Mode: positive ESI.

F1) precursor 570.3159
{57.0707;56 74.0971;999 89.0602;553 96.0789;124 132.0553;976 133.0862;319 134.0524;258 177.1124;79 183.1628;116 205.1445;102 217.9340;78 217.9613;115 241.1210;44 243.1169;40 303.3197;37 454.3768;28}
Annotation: Candidate ion formulas, none certain: C27H50NNaO8P+, score 0.15. By mass alone: 133.0862 C6H13O3+, 89.0602 C4H9O2+, 74.0971 C4H12N+. Possible markers: 133.0862 (polyethylene glycol unit), 89.0602 (polyethylene glycol unit). Retention 11.1 min.

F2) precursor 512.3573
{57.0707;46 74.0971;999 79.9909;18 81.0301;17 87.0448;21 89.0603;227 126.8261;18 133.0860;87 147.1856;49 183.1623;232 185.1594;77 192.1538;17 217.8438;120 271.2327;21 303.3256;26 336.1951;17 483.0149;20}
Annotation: Candidate ion formulas, none certain: C28H50NO7+, score 0.21. By mass alone: 133.0860 C6H13O3+, 89.0603 C4H9O2+, 74.0971 C4H12N+. Possible markers: 89.0603 (polyethylene glycol unit). Retention 11.1 min.

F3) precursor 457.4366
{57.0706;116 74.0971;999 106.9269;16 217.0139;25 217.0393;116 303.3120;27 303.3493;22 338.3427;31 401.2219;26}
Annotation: Candidate ion formulas, none certain: C27H57N2O3+, score 0.41. By mass alone: 74.0971 C4H12N+. Retention 11.1 min.

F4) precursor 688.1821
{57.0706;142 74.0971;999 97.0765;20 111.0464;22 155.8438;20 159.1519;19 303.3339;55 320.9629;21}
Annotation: Candidate ion formulas, none certain: C31H36N3O11P2+, score 0.22. By mass alone: 74.0971 C4H12N+. Retention 11.1 min.

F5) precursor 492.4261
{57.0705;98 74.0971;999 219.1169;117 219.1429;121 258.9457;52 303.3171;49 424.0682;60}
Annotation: Best ion formula, uncertain: C27H58NO6+. Another ion of the same compound would help confirm this. Retention 11.1 min.
Annotated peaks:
  57.0705: C4H9+
  74.0971: C4H12N+

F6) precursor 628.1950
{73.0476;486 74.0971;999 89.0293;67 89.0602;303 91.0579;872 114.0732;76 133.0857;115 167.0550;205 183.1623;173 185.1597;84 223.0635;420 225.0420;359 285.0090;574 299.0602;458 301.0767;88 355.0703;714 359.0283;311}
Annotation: Likely siloxane background ion. Retention 11.2 min.

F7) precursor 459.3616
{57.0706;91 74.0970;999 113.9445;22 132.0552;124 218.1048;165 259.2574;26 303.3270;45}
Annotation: Candidate ion formulas, none certain: C25H51N2O3S+, score 0.09. By mass alone: 74.0970 C4H12N+. Retention 11.2 min.

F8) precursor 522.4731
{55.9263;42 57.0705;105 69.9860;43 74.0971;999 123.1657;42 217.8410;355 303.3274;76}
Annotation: By mass alone: 74.0971 C4H12N+, 57.0705 C4H9+. Retention 11.2 min.

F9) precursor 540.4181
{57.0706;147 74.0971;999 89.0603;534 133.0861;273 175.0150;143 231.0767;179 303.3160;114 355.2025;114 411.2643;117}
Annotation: By mass alone: 133.0861 C6H13O3+, 89.0603 C4H9O2+, 74.0971 C4H12N+. Possible markers: 133.0861 (polyethylene glycol unit), 89.0603 (polyethylene glycol unit). Retention 11.2 min.

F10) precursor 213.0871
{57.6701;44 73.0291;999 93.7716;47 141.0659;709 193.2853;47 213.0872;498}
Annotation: C9H13N2O4+; most likely C9H12N2O4 as [M+H]+. No structure assigned. Retention 11.3 min.
Annotated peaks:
  73.0291: C3H5O2+
  141.0659: C6H9N2O2+ loss of C3H4O2
  213.0872: C9H13N2O4+ precursor
Structure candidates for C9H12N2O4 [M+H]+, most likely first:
  3-[3-(2-carboxyethyl)imidazol-3-ium-1-yl]propanoic acid, O=C([O-])CC[n+]1ccn(CCC(=O)O)c1, p=0.15
  other, p=0.85

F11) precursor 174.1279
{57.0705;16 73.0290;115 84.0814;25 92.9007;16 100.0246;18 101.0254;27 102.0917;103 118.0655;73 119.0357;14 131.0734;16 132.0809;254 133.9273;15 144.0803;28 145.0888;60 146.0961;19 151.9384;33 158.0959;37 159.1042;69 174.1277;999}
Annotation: [M+H]+ of C12H15N; best candidate, uncertain: 2,2,4-Trimethyl-1,2-dihydroquinoline, CC1=CC(C)(C)Nc2ccccc21. This scan alone may not settle the call. Retention 11.3 min.
Annotated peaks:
  57.0705: C4H9+
  84.0814: C5H10N+ loss of C7H6
  118.0655: C8H8N+ loss of C4H8
  132.0809: C9H10N+ loss of C3H6
  144.0803: C10H10N+ loss of C2H6
  145.0888: C10H11N+•
  146.0961: C10H12N+ loss of C2H4
  158.0959: C11H12N+ loss of CH4
  159.1042: C11H13N+•
  174.1277: C12H16N+ precursor
Structure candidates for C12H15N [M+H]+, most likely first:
  2,2,4-Trimethyl-1,2-dihydroquinoline, CC1=CC(C)(C)Nc2ccccc21, p=0.61
  other, p=0.39

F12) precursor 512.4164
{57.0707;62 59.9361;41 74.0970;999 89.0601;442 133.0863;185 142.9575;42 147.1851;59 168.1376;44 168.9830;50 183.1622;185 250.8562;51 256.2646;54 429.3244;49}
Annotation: Best ion formula, uncertain: C26H58NO8+. Likely class: Organooxygen compounds. Retention 11.3 min.
Annotated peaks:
  57.0707: C4H9+
  89.0601: C4H9O2+
  133.0863: C6H13O3+
  256.2646: C16H34NO+

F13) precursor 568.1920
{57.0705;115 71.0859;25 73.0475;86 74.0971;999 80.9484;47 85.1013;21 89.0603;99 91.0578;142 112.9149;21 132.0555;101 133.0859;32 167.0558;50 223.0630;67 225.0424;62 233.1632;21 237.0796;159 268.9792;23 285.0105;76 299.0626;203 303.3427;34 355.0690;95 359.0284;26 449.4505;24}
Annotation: By mass alone: 89.0603 C4H9O2+, 74.0971 C4H12N+. Retention 11.4 min.

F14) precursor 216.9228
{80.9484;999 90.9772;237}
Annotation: Reads as salt cluster ion (C2O2ClF3Na3+). Retention 11.4 min.

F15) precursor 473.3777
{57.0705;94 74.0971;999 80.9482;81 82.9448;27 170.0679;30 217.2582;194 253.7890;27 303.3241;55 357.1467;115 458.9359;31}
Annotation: Candidate ion formulas, none certain: C26H53N2O3S+, score 0.14. By mass alone: 74.0971 C4H12N+, 57.0705 C4H9+. Retention 11.4 min.

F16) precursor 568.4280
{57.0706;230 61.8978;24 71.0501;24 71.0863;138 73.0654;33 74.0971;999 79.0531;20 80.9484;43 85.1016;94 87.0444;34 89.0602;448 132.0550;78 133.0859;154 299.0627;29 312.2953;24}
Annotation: By mass alone: 133.0859 C6H13O3+, 89.0602 C4H9O2+, 85.1016 C6H13+, 74.0971 C4H12N+. Possible markers: 133.0859 (polyethylene glycol unit), 89.0602 (polyethylene glycol unit). Retention 11.4 min.

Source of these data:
Source given for the study: environmental samples
Acquired on: Q Exactive
Material: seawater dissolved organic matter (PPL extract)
Setting: shipboard incubation experiment
Method: LC-MS/MS positive mode, Q Exactive
Project: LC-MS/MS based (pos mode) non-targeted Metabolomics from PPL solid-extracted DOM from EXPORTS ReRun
